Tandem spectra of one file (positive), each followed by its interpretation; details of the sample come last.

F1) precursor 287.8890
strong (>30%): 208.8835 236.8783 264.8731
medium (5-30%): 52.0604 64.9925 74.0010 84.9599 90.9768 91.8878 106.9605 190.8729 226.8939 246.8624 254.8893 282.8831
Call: Likely inorganic or metal-containing ion. Confidence 0.80. Elutes at 49 s.

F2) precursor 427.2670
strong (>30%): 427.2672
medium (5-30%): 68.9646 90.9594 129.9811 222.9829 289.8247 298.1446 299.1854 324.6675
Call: Ion formula C21H40NaO7+; adduct and structure open. Another ion of the same compound would help confirm this. Elutes at 253 s.

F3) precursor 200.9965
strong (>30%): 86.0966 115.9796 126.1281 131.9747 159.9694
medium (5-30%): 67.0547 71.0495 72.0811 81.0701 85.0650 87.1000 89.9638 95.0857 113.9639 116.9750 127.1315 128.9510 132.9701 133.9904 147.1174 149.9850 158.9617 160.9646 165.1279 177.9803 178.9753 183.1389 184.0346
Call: Likely inorganic or metal-containing ion. Confidence 0.80. Elutes at 205 s.

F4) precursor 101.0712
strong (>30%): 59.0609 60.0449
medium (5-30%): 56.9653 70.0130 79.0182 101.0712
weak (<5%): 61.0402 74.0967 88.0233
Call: Ion formula probably C4H9N2O+. Confidence 0.88. Elutes at 258 s.
Peaks: 59.0609 = C2H7N2+ (C2H2O lost); 60.0449 = C2H6NO+ (C2H3N lost); 101.0712 = C4H9N2O+ (precursor)

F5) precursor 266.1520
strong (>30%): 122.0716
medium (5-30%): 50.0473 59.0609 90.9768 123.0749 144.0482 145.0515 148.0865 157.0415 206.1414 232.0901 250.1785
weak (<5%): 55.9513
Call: Ion formula probably C13H25KNO2+. Another ion of the same compound would help confirm this. Elutes at 252 s.

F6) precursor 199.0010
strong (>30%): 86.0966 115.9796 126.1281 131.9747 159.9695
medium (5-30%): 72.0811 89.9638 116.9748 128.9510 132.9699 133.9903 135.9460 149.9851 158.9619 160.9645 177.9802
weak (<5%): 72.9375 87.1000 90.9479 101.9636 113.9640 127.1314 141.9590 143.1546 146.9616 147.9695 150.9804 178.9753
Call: Likely inorganic or metal-containing ion. Confidence 0.65. Elutes at 191 s.

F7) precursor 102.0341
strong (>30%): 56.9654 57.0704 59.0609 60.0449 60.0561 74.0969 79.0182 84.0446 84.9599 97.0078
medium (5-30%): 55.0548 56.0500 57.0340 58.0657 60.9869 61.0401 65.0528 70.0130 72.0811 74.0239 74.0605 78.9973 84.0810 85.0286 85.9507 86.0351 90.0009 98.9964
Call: No annotation. Elutes at 81 s.

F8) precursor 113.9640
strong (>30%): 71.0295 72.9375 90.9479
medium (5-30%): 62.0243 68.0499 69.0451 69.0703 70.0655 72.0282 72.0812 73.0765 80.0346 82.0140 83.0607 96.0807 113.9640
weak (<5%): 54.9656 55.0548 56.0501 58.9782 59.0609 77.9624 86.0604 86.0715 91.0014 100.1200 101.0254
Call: Probably not a sample metabolite as such: iron adduct ion, FeC2H4NO+. A better scan would help confirm this. Confidence 0.95. Elutes at 259 s.

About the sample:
MS platform: Q Exactive
Run type: blank
Method: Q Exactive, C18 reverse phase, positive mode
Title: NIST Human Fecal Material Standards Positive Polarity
